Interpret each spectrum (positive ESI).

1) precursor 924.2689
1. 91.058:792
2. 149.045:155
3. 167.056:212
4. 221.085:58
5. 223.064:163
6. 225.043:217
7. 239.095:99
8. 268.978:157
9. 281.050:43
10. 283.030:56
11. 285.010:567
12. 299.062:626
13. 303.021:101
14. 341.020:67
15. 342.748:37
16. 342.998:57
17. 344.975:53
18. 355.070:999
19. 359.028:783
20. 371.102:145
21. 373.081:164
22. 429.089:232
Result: Reads as siloxane background ion. Confidence 0.95. Elutes at 715 s.

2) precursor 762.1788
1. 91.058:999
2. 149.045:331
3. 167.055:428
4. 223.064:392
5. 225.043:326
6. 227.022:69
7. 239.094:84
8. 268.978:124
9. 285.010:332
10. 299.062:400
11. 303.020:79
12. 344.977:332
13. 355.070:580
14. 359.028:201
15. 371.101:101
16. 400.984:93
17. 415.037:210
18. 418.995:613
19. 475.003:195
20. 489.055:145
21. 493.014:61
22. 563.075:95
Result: Reads as siloxane background ion. Confidence 0.95. Elutes at 716 s.

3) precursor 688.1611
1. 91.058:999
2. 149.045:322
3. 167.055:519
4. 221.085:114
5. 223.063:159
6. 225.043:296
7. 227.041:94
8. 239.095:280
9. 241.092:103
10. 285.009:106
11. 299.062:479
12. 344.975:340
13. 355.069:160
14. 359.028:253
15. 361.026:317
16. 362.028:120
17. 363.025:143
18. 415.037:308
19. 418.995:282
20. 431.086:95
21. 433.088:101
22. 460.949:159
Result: Reads as siloxane background ion. Confidence 0.95. Elutes at 717 s.

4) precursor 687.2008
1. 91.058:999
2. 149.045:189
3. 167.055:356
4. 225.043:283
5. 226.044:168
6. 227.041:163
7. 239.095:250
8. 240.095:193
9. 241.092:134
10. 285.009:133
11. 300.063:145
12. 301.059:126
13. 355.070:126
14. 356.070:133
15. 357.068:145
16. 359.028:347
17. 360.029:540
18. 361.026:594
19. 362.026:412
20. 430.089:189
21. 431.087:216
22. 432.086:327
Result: Small ions: 149.045 C5H9O5+. Elutes at 717 s.

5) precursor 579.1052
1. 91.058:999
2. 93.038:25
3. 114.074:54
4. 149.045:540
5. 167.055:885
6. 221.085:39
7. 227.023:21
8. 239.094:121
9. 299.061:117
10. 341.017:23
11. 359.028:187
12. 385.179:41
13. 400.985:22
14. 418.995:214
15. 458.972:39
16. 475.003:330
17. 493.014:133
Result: Reads as siloxane background ion. Confidence 0.95. Elutes at 717 s.

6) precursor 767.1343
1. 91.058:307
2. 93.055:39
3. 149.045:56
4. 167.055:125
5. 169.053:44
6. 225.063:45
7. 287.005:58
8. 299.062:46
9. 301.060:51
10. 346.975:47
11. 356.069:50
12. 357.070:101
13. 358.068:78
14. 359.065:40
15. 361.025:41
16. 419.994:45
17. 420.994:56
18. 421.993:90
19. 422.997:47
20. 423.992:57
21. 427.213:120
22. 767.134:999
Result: Small ions: 149.045 C5H9O5+, 93.055 C3H9O3+. Elutes at 718 s.

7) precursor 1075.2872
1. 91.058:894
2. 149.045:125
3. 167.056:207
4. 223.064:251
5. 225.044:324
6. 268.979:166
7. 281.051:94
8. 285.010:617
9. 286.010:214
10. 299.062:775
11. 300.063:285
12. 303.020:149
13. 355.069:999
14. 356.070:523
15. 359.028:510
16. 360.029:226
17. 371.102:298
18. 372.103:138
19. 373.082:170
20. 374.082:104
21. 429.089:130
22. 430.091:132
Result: Reads as siloxane background ion. Confidence 0.95. Elutes at 721 s.

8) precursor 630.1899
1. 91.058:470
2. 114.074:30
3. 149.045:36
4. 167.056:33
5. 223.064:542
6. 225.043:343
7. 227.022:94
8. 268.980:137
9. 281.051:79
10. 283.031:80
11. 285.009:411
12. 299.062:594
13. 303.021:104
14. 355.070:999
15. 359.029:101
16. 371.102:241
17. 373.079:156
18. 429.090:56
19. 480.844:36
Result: Reads as siloxane background ion. Confidence 0.95. Elutes at 721 s.

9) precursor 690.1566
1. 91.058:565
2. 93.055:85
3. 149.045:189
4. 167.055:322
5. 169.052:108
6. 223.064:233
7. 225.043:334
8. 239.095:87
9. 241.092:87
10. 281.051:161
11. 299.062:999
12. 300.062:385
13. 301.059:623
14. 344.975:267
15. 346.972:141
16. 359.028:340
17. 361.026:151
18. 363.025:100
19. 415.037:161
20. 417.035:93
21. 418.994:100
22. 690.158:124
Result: Small ions: 149.045 C5H9O5+, 93.055 C3H9O3+. Elutes at 723 s.

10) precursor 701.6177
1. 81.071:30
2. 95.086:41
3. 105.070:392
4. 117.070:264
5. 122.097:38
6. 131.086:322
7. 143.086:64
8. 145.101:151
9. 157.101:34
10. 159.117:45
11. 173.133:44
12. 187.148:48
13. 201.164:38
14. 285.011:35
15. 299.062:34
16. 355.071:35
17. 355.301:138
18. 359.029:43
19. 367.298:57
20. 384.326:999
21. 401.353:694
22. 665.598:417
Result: Tentatively CCCCCCC(O)CCCCCCCCCCC(=O)NCc1cccc(CNC(=O)CCCCCCCCCCC(O)CCCCCC)c1 or a related isomer (C44H80N2O4, [M+H]+). Confidence 0.53. Elutes at 724 s.
Chance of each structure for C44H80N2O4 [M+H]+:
- CCCCCCC(O)CCCCCCCCCCC(=O)NCc1cccc(CNC(=O)CCCCCCCCCCC(O)CCCCCC)c1 (0.53)
- not listed (0.47)
Assigned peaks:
- m/z 95.086 C7H11+
- m/z 105.070 C8H9+
- m/z 117.070 C9H9+
- m/z 131.086 C10H11+
- m/z 143.086 C11H11+
- m/z 145.101 C11H13+
- m/z 159.117 C12H15+
- m/z 173.133 C13H17+
- m/z 187.148 C14H19+
- m/z 355.301 C25H39O+
- m/z 384.326 C26H42NO+
- m/z 401.353 C26H45N2O+
- m/z 665.598 C44H77N2O2+ (loss of 2 H2O)

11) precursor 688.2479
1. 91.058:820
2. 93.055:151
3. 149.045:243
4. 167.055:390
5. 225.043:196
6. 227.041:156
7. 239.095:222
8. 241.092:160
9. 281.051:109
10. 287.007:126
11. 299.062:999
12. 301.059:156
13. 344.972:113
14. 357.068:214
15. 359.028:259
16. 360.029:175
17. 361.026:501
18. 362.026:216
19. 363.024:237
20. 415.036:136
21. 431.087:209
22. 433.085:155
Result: Small ions: 149.045 C5H9O5+, 93.055 C3H9O3+. Elutes at 725 s.

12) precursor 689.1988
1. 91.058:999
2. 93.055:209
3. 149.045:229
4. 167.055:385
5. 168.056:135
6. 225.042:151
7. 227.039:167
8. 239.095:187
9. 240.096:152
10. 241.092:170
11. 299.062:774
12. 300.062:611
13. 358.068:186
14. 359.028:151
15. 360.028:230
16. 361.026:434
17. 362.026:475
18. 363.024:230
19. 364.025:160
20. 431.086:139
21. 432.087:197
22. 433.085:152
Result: Small ions: 149.045 C5H9O5+, 93.055 C3H9O3+. Elutes at 725 s.

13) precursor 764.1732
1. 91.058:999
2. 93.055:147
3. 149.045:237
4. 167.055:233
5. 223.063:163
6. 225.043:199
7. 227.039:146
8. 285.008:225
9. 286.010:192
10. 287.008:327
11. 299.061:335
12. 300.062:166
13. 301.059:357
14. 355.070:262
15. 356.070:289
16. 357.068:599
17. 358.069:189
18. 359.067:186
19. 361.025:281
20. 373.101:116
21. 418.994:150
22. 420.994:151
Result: Small ions: 149.045 C5H9O5+, 93.055 C3H9O3+. Elutes at 726 s.

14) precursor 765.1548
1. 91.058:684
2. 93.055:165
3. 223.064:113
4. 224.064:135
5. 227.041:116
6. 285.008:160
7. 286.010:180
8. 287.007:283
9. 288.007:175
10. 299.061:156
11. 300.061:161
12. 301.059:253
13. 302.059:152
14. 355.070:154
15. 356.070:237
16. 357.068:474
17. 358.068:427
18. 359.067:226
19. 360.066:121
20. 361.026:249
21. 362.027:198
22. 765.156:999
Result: Small ions: 93.055 C3H9O3+. Elutes at 729 s.

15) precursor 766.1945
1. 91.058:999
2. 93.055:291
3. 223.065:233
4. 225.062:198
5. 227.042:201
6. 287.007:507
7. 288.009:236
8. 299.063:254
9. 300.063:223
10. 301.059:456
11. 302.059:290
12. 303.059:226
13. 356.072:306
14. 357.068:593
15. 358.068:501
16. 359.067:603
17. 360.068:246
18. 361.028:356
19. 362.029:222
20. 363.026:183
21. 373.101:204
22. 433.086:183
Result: Small ions: 93.055 C3H9O3+. Elutes at 729 s.

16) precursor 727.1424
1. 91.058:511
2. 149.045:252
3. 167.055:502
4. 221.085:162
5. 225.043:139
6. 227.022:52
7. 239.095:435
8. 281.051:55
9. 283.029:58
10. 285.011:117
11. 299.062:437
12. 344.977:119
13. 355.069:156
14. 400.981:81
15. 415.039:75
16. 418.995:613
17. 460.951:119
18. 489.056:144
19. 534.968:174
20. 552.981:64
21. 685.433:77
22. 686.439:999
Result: Reads as siloxane background ion. A better scan would help confirm this. Confidence 0.93. Elutes at 735 s.

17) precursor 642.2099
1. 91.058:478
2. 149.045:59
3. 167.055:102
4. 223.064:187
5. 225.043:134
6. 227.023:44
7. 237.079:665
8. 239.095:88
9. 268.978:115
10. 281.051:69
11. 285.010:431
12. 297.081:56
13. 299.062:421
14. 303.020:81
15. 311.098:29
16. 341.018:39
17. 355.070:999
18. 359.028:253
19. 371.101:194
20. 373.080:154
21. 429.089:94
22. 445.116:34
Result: Reads as siloxane background ion. Confidence 0.95. Elutes at 736 s.

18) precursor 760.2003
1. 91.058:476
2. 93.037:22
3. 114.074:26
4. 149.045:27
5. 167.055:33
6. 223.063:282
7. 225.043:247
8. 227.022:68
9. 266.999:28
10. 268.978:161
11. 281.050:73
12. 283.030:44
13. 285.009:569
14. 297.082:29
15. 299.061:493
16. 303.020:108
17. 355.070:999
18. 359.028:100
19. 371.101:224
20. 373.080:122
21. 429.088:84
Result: Reads as siloxane background ion. Confidence 0.95. Elutes at 737 s.

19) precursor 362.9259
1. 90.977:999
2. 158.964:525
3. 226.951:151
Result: Likely salt cluster ion: C5H5O10Na6+. Confidence 0.94. Elutes at 737 s.

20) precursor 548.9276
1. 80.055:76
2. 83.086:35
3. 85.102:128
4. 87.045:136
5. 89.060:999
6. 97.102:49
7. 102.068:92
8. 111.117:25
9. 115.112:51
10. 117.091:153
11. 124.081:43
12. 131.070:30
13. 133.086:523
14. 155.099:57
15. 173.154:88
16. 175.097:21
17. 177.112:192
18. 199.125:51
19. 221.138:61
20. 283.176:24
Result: Small ions: 173.154 C10H21O2+, 133.086 C6H13O3+, 117.091 C6H13O2+, 115.112 C7H15O+, 89.060 C4H9O2+, 87.045 C4H7O2+, 85.102 C6H13+. Possible markers: 133.086 (polyethylene glycol unit), 89.060 (polyethylene glycol unit). Elutes at 737 s.

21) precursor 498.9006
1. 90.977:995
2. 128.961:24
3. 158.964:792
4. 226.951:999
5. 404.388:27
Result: Likely salt cluster ion: C7H3O10F6Na6+. Confidence 0.96. Elutes at 738 s.

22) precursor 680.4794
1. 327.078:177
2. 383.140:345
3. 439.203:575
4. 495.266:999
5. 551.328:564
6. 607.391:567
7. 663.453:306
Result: [M+NH4]+ of C42H63O4P, probably Tris(2,4-di-tert-butylphenyl)phosphate, CC(C)(C)c1ccc(OP(=O)(Oc2ccc(C(C)(C)C)cc2C(C)(C)C)Oc2ccc(C(C)(C)C)cc2C(C)(C)C)c(C(C)(C)C)c1. Confidence 0.84. Elutes at 739 s.
Chance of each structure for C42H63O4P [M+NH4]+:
- Tris(2,4-di-tert-butylphenyl)phosphate, CC(C)(C)c1ccc(OP(=O)(Oc2ccc(C(C)(C)C)cc2C(C)(C)C)Oc2ccc(C(C)(C)C)cc2C(C)(C)C)c(C(C)(C)C)c1 (0.84)
- not listed (0.16)
Assigned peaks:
- m/z 327.078 C18H16O4P+
- m/z 383.140 C22H24O4P+
- m/z 439.203 C26H32O4P+
- m/z 495.266 C30H40O4P+
- m/z 551.328 C34H48O4P+
- m/z 607.391 C38H56O4P+ (loss of C4H11N)
- m/z 663.453 C42H64O4P+ (loss of NH3)

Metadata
Source given for the study: environmental samples
Mass spectrometer: Q Exactive
Preparation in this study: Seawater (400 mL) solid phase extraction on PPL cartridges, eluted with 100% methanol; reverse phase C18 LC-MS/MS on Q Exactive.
Material: seawater dissolved organic matter
Extract: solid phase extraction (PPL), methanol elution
Method: C18 reverse phase, Q Exactive
Depth (m): 12.1
Setting: nearshore
Data set: DOM samples from Aruba 2019
